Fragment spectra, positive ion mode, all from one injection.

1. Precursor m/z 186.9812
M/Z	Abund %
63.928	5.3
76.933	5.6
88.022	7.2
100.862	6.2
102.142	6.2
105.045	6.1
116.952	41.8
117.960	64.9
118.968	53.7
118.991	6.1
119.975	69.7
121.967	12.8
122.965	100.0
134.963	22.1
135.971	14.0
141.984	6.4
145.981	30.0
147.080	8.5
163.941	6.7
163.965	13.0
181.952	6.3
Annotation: Likely inorganic or metal-containing ion. Elutes at 833 s.

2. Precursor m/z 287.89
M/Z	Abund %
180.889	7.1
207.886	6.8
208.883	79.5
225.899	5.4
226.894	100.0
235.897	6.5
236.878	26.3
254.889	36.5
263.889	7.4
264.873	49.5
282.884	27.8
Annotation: Likely inorganic or metal-containing ion. Elutes at 833 s.

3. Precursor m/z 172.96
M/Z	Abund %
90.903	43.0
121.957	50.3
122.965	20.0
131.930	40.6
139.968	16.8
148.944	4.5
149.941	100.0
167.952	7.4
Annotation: Likely inorganic or metal-containing ion. Elutes at 835 s.

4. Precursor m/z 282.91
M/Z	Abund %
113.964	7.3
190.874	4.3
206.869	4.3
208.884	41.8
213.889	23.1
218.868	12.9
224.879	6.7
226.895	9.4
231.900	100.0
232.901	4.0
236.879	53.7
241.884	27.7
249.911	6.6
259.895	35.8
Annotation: Likely inorganic or metal-containing ion. Elutes at 835 s.

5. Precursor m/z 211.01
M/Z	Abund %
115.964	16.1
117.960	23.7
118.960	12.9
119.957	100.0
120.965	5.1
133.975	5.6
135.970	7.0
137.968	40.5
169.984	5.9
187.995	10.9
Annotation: Likely inorganic or metal-containing ion. Elutes at 836 s.

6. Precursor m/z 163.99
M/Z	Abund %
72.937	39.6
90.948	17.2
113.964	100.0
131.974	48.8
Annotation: Likely inorganic or metal-containing ion. Elutes at 838 s.

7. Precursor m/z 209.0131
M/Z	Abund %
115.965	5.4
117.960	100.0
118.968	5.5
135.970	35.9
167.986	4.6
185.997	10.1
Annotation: Likely inorganic or metal-containing ion. Elutes at 839 s.

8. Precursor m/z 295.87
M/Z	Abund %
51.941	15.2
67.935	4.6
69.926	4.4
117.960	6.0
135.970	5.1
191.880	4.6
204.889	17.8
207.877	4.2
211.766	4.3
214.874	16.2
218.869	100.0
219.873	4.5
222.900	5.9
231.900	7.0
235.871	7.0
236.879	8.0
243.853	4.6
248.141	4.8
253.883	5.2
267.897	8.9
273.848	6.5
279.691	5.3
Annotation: Likely inorganic or metal-containing ion. Elutes at 839 s.

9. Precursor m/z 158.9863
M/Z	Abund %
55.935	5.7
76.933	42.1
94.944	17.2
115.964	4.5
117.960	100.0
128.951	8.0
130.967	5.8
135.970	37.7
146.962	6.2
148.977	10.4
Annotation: Likely inorganic or metal-containing ion. Elutes at 839 s.

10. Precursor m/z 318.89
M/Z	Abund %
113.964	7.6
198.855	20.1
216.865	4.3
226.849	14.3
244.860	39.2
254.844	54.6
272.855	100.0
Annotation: Likely inorganic or metal-containing ion. Elutes at 841 s.

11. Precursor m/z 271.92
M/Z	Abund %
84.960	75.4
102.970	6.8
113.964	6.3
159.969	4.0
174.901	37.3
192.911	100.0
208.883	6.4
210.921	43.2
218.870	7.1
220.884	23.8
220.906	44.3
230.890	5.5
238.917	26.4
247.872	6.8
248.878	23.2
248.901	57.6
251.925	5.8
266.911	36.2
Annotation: Likely inorganic or metal-containing ion. Elutes at 846 s.

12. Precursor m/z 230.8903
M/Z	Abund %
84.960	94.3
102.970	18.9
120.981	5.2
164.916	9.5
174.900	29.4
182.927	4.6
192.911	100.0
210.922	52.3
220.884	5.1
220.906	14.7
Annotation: Likely inorganic or metal-containing ion. Elutes at 846 s.

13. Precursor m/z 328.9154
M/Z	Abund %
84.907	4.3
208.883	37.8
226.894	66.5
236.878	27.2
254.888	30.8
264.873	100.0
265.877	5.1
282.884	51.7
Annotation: Likely inorganic or metal-containing ion. Elutes at 849 s.

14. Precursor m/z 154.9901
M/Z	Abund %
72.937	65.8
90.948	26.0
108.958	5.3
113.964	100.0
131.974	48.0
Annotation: Likely inorganic or metal-containing ion. Elutes at 856 s.

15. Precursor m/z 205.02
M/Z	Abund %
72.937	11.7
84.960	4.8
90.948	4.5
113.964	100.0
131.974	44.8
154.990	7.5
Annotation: Likely inorganic or metal-containing ion. Elutes at 858 s.

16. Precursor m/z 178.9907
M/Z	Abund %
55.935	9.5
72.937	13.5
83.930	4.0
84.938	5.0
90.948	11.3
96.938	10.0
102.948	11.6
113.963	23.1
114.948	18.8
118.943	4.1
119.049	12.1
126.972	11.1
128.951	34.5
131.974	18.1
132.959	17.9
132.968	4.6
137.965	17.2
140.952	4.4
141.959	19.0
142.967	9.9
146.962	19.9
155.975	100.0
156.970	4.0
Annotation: Likely inorganic or metal-containing ion. Elutes at 859 s.

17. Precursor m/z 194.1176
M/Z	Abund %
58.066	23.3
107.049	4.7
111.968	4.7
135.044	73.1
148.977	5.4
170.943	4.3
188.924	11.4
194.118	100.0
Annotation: Low-mass fragments fit 107.049 C7H7O+, 58.066 C3H8N+. Elutes at 862 s.

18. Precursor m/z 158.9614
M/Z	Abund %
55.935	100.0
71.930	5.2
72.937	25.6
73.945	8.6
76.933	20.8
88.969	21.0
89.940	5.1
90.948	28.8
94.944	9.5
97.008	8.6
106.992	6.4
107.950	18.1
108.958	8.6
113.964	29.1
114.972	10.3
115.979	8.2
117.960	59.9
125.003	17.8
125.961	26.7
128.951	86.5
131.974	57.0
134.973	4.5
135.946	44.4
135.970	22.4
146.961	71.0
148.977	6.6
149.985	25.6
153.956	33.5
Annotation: Likely inorganic or metal-containing ion. Elutes at 862 s.

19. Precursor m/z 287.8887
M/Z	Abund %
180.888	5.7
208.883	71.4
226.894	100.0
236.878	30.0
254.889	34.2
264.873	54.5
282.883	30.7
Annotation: Likely inorganic or metal-containing ion. Elutes at 864 s.

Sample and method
Acquired on: Q Exactive
Method: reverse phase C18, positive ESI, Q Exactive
Run type: blank
Data set: ABX 3D Mouse Plates 1-16
